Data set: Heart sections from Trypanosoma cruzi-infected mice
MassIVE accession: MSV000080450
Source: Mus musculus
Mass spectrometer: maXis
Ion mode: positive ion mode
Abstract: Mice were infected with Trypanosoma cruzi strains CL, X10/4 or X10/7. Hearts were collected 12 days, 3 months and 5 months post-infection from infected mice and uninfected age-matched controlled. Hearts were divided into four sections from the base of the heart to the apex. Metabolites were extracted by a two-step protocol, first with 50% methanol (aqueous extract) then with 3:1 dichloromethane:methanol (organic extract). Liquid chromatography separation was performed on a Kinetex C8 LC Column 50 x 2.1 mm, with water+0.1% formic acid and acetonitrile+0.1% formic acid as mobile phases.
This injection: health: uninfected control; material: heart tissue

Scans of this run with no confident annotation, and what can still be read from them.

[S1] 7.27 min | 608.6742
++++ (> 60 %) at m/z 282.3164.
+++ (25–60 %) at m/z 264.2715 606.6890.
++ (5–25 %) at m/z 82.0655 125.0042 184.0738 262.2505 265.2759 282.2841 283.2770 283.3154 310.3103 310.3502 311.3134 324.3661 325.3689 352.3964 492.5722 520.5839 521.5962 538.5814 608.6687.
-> Composition C41H86NO+; not identified further. A better scan would help confirm this.

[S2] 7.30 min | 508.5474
++++ (> 60 %) at m/z 508.5465 [precursor].
+++ (25–60 %) at m/z 256.2654 [C16H34NO+] 506.5314.
++ (5–25 %) at m/z 88.0757 [C4H10NO+] 102.0919 [C5H12NO+] 268.3025 [C18H38N+] 284.2968 [C18H38NO+].
+ (≤ 5 %) at m/z 81.0703 [C6H9+] 83.0839 [C6H11+] 85.0999 [C6H13+] 86.0610 [C4H8NO+] 89.0790 95.0877 97.1027 116.1061 [C6H14NO+] 144.1375 [C8H18NO+] 172.1682 [C10H22NO+] 186.1887 257.2657 269.2997 282.2751 312.3283.
-> Likely formula C34H69NO ([M+H]+, ion C34H70NO+).
Candidates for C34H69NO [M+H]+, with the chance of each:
  N-octadecylhexadecanamide, CCCCCCCCCCCCCCCCCCNC(=O)CCCCCCCCCCCCCCC (45%)
  N-hexadecyloctadecanamide, CCCCCCCCCCCCCCCCCC(=O)NCCCCCCCCCCCCCCCC (3%)
  none of these (52%)

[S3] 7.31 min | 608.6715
++++ (> 60 %) at m/z 282.3169 [C19H40N+].
+++ (25–60 %) at m/z 520.5874 [C36H74N+ loss of C5H12O] 606.6907.
++ (5–25 %) at m/z 82.0621 85.0992 86.1000 124.0849 184.0717 212.2379 [C14H30N+] 250.2519 253.2707 262.2546 264.2651 265.2769 266.2751 283.1017 283.3026 [C19H39O+] 283.3356 [C20H43+] 310.3101 310.3499 [C21H44N+] 454.5010 [C30H64NO+] 608.6778 [precursor].
-> Best ion formula, uncertain: C41H86NO+. A better scan would help confirm this.

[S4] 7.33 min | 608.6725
++++ (> 60 %) at m/z 282.3171 [C19H40N+].
+++ (25–60 %) at m/z 264.2720 520.5841 [C36H74N+ loss of C5H12O] 606.6921.
++ (5–25 %) at m/z 83.0848 [C6H11+] 184.0750 236.2381 250.2547 265.2710 266.2868 [C18H36N+] 270.3183 [C18H40N+] 282.2814 283.2770 283.3187 451.4953 454.5003 [C30H64NO+] 492.5501 [C34H70N+] 510.5632 [C34H72NO+ loss of C7H14] 521.5849 538.5974 [C36H76NO+ loss of C5H10] 605.6146 608.6749 [precursor].
-> Best ion formula, uncertain: C41H86NO+. A better scan would help confirm this.

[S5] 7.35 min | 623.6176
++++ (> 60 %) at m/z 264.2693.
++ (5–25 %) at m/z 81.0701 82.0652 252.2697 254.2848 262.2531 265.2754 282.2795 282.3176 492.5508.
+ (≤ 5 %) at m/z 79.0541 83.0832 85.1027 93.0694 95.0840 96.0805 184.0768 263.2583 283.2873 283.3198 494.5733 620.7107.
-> Likely the lipid Cer 40:1;O2 (C40H79NO3, [M+H]+). The selected precursor is its M+1 isotope peak.

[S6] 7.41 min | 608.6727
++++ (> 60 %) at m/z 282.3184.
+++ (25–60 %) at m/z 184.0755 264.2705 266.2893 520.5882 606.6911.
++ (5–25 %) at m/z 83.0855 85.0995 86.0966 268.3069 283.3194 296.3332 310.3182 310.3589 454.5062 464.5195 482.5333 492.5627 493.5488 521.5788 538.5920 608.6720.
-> Best ion formula, uncertain: C41H86NO+. A better scan would help confirm this.

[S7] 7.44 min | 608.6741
++++ (> 60 %) at m/z 282.3182 [C19H40N+].
+++ (25–60 %) at m/z 266.2870 [C18H36N+] 520.5911 606.6945.
++ (5–25 %) at m/z 82.0647 83.0870 [C6H11+] 85.1018 [C6H13+] 86.0962 [C5H12N+] 95.0898 184.0760 264.2711 283.3192 296.3342 [C20H42N+] 310.3101 310.3492 [C21H44N+] 454.5005 [C30H64NO+] 493.5451 521.5931 538.6038 588.6093 606.6298 608.6743 [precursor].
-> Best ion formula, uncertain: C41H86NO+. A better scan would help confirm this.

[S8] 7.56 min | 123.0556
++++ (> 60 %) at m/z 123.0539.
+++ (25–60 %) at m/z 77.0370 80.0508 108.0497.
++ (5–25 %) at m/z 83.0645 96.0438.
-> Likely formula C6H6N2O ([M+H]+, ion C6H7N2O+).

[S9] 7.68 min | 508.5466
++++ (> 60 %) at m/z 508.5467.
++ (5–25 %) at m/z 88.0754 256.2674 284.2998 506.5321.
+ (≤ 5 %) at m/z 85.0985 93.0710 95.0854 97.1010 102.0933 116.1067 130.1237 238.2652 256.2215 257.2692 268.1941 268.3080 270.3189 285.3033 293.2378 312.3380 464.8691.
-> Best ion formula, uncertain: C34H70NO+. A better scan would help confirm this.

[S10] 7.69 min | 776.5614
++++ (> 60 %) at m/z 184.0747.
+++ (25–60 %) at m/z 125.0010 385.2733.
++ (5–25 %) at m/z 79.0546 [C6H7+] 81.0693 [C6H9+] 83.0856 [C6H11+] 86.0961 [C5H12N+] 91.0552 [C7H7+] 93.0700 [C7H9+] 95.0853 [C7H11+] 104.1076 [C5H14NO+] 105.0454 107.0877 119.0862 [C9H11+] 131.0862 [C10H11+] 145.1031 [C11H13+] 185.0763 294.3133 [C20H40N+] 386.2763 387.2911 [C25H39O3+] 774.8821 776.5543 [precursor].
-> Best ion formula, uncertain: C45H79NO7P+. Likely class: Glycerophospholipids.

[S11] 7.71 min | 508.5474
++++ (> 60 %) at m/z 508.5462 [precursor].
++ (5–25 %) at m/z 88.0755 [C4H10NO+] 102.0920 [C5H12NO+] 256.2653 [C16H34NO+] 284.2975 [C18H38NO+] 506.5300.
+ (≤ 5 %) at m/z 81.0701 [C6H9+] 95.0855 [C7H11+] 97.0672 116.1086 [C6H14NO+] 158.1513 186.0450 186.1898 257.2358 257.2637 266.2887 268.3011 [C18H38N+] 269.3044 285.3072 297.2903 298.3162 411.4456.
-> Best ion formula, uncertain: C34H70NO+.
Candidates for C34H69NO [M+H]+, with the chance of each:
  N-octadecylhexadecanamide, CCCCCCCCCCCCCCCCCCNC(=O)CCCCCCCCCCCCCCC (38%)
  N-hexadecyloctadecanamide, CCCCCCCCCCCCCCCCCC(=O)NCCCCCCCCCCCCCCCC (15%)
  none of these (47%)

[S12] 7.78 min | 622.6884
++++ (> 60 %) at m/z 254.2873 [C17H36N+] 264.2709 282.3179 [C19H40N+].
+++ (25–60 %) at m/z 265.2679 492.5515 [C34H70N+].
++ (5–25 %) at m/z 83.0854 [C6H11+] 124.9994 184.0743 240.2632 252.2740 255.2886 266.2834 [C18H36N+] 268.3055 282.2788 283.3213 296.3328 [C20H42N+] 340.3601 [C22H46NO+] 493.5567 494.5652 [C34H72N+] 510.5580 [C34H72NO+] 619.3698 622.6911 [precursor].
-> Best ion formula, uncertain: C42H88NO+.

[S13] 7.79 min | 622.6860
++++ (> 60 %) at m/z 254.2854 [C17H36N+] 264.2706 282.3166 [C19H40N+].
+++ (25–60 %) at m/z 492.5543 [C34H70N+].
++ (5–25 %) at m/z 79.0546 82.0654 85.1028 [C6H13+] 184.0718 240.2683 [C16H34N+] 252.2710 [C17H34N+] 262.2562 265.2724 266.2792 268.3018 [C18H38N+] 282.2839 283.3202 296.3304 [C20H42N+] 493.5592 494.5730 510.5690 619.3760 622.6863 [precursor].
-> Composition C42H88NO+; not identified further.

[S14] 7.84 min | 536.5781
++++ (> 60 %) at m/z 536.5793 [precursor].
+++ (25–60 %) at m/z 284.2977 [C18H38NO+].
++ (5–25 %) at m/z 88.0762 [C4H10NO+] 102.0910 [C5H12NO+] 285.2997.
+ (≤ 5 %) at m/z 81.0695 [C6H9+] 83.0856 [C6H11+] 85.1029 [C6H13+] 86.0607 [C4H8NO+] 97.1002 [C7H13+] 100.0771 [C5H10NO+] 116.1060 [C6H14NO+] 125.0962 144.1380 [C8H18NO+] 186.1862 200.2057 228.2350 270.3192 282.2819 [C18H36NO+] 326.3586 340.3632 534.5609.
-> [M+H]+ of C36H73NO; a weak lead is N-octadecyloctadecanamide, CCCCCCCCCCCCCCCCCCNC(=O)CCCCCCCCCCCCCCCCC or something close to it. Likely class: Fatty Acyls.
Candidates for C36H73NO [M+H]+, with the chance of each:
  N-octadecyloctadecanamide, CCCCCCCCCCCCCCCCCCNC(=O)CCCCCCCCCCCCCCCCC (51%)
  CCCCCCCCCCCCCCCCCCNC(=O)CCCCCCCCCCCCCCC(C)C (in silico) (3%)
  none of these (46%)

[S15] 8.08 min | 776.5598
++++ (> 60 %) at m/z 184.0755.
+++ (25–60 %) at m/z 86.0966 [C5H12N+].
++ (5–25 %) at m/z 79.0548 [C6H7+] 81.0700 [C6H9+] 83.0855 [C6H11+] 91.0559 [C7H7+] 93.0699 [C7H9+] 95.0847 [C7H11+] 97.0658 [C6H9O+] 105.0700 [C8H9+] 107.0853 [C8H11+] 119.0852 [C9H11+] 125.0012 131.0871 [C10H11+] 133.1011 [C10H13+] 185.0778 294.3130 [C20H40N+] 385.2772 386.2778 387.2865 [C25H39O3+] 774.8746.
+ (≤ 5 %) at m/z 84.0816 [C5H10N+].
-> Best ion formula, uncertain: C45H79NO7P+. Likely class: Glycerophospholipids.

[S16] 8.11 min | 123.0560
++++ (> 60 %) at m/z 80.0494 [C5H6N+ loss of HNCO].
+++ (25–60 %) at m/z 83.0592 123.0531.
++ (5–25 %) at m/z 96.0454 [C5H6NO+ loss of HCN] 96.0787 105.0440 [C6H5N2+ loss of H2O] 107.0700.
-> [M+H]+ of C6H6N2O; a weak lead is Nicotinamide, NC(=O)c1cccnc1 or something close to it. Likely class: Pyridines and derivatives.
Candidates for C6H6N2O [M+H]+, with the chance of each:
  Nicotinamide, NC(=O)c1cccnc1 (39%)
  Isonicotinamide, NC(=O)c1ccncc1 (3%)
  2,4-diazabicyclo[4.2.0]octa-1(6),4-dien-3-one, O=c1ncc2c([nH]1)CC2 (3%)
  none of these (55%)

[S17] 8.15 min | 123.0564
++++ (> 60 %) at m/z 80.0482 [C5H6N+ loss of HNCO].
+++ (25–60 %) at m/z 92.0495 94.0604 107.0597 123.0557 [precursor].
++ (5–25 %) at m/z 96.0461 [C5H6NO+ loss of HCN] 106.0631.
-> Likely Nicotinamide, NC(=O)c1cccnc1 (C6H6N2O, [M+H]+). Likely class: Pyridines and derivatives. A better scan would help confirm this.
Candidates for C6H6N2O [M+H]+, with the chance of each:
  Nicotinamide, NC(=O)c1cccnc1 (84%)
  none of these (16%)

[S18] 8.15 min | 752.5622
++++ (> 60 %) at m/z 184.0744.
+++ (25–60 %) at m/z 86.0968 [C5H12N+].
++ (5–25 %) at m/z 79.0537 [C6H7+] 81.0694 [C6H9+] 83.0874 [C6H11+] 91.0546 [C7H7+] 93.0702 [C7H9+] 95.0850 [C7H11+] 105.0707 [C8H9+] 109.1025 [C8H13+] 117.0708 [C9H9+] 119.0862 [C9H11+] 125.0013 135.1193 147.1169 [C11H15+] 177.1653 [C13H21+] 307.2989 [C21H39O+] 361.2769 364.2688 385.2790 389.3062 [C25H41O3+] 392.2933.
-> Best ion formula, uncertain: C43H79NO7P+. Likely class: Glycerophospholipids.

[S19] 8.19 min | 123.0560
++++ (> 60 %) at m/z 80.0487 [C5H6N+ loss of HNCO] 83.0607.
+++ (25–60 %) at m/z 96.0438 [C5H6NO+ loss of HCN] 123.0569 [precursor].
++ (5–25 %) at m/z 78.0332 [C5H4N+ loss of CH3NO] 81.0691 82.0569 93.9565 107.0612.
-> Likely Nicotinamide, NC(=O)c1cccnc1 (C6H6N2O, [M+H]+). Likely class: Pyridines and derivatives.
Candidates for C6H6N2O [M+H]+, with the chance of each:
  Nicotinamide, NC(=O)c1cccnc1 (89%)
  none of these (11%)

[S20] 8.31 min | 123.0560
++++ (> 60 %) at m/z 80.0506 [C5H6N+ loss of HNCO] 83.0612 123.0557 [precursor].
+++ (25–60 %) at m/z 96.0454 [C5H6NO+ loss of HCN].
++ (5–25 %) at m/z 84.0431 [C4H6NO+ loss of C2HN] 98.9494 105.0690 108.0680.
-> Likely Nicotinamide, NC(=O)c1cccnc1 (C6H6N2O, [M+H]+).
Candidates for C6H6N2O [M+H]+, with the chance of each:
  Nicotinamide, NC(=O)c1cccnc1 (85%)
  Isonicotinamide, NC(=O)c1ccncc1 (6%)
  none of these (9%)

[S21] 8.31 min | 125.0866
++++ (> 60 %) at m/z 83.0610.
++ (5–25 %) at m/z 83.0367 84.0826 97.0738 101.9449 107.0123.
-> Small ions: 84.0826 C5H10N+. Often a marker: 84.0826 (lysine or pipecolate immonium); isomers are possible.

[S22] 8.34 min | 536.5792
++++ (> 60 %) at m/z 536.5801 [precursor].
++ (5–25 %) at m/z 88.0763 [C4H10NO+] 282.2830 284.2961 [C18H38NO+] 285.3017 534.5638.
+ (≤ 5 %) at m/z 81.0705 [C6H9+] 83.0866 [C6H11+] 85.0998 [C6H13+] 95.0860 [C7H11+] 102.0916 [C5H12NO+] 111.0813 [C7H11O+] 114.1277 [C7H16N+] 130.1232 [C7H16NO+] 200.2100 256.2725 266.2917 268.3023 [C18H38N+] 283.2826 354.3928 506.5716 [C35H72N+ loss of CH2O] 534.5171.
-> Likely formula C36H73NO ([M+H]+, ion C36H74NO+). Likely class: Fatty Acyls.
Candidates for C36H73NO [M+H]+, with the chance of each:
  N-octadecyloctadecanamide, CCCCCCCCCCCCCCCCCCNC(=O)CCCCCCCCCCCCCCCCC (38%)
  16-methyl-N-(16-methylheptadecyl)heptadecanamide, CC(C)CCCCCCCCCCCCCCCNC(=O)CCCCCCCCCCCCCCC(C)C (4%)
  none of these (58%)
